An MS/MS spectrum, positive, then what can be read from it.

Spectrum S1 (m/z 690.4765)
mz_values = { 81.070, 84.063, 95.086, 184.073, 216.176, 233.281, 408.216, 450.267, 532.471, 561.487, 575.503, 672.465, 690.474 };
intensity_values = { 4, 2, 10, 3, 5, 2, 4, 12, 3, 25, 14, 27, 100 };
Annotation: Precursor loses H2O to 672.465. By mass alone: 95.086 C7H11+, 81.070 C6H9+. Eluted at 5.1 min.

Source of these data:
Species: Cucumis melo
Acquired on: q-exactive
Treatment: untreated seeds (control)
Time: 45 days plant
Material: root
Title: Bacterized plants 2 - control and 3610
Keywords: Bacillus, melon
MassIVE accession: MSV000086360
